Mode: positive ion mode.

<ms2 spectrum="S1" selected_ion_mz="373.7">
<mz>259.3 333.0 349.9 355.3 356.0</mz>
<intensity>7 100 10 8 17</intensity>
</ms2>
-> Reads as inorganic or metal-containing ion. RT 0.9 min.

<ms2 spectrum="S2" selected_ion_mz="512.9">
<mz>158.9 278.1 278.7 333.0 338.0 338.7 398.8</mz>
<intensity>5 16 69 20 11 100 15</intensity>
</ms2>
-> Reads as inorganic or metal-containing ion. RT 0.9 min.

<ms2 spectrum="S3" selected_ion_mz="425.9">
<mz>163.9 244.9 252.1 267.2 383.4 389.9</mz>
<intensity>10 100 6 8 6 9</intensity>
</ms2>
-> Reads as inorganic or metal-containing ion. RT 1.3 min.

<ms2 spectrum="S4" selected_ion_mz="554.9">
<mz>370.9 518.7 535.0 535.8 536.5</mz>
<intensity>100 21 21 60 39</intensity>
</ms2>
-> Reads as inorganic or metal-containing ion. RT 9.2 min.

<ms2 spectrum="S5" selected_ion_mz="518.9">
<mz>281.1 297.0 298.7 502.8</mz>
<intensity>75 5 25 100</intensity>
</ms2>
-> Reads as inorganic or metal-containing ion. RT 9.3 min.

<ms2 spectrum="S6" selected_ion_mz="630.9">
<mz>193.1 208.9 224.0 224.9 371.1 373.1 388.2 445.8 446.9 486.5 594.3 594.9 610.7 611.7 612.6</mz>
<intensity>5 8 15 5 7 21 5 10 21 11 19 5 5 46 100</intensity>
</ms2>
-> Reads as inorganic or metal-containing ion. RT 9.8 min.

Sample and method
Sample origin: Streptomyces sp.
Mass spectrometer: LCQ Fleet
Medium: M8
Time: 24 h
Strain: ID38640
Study: Streptomyces sp. ID38640 with associated metabolites
MassIVE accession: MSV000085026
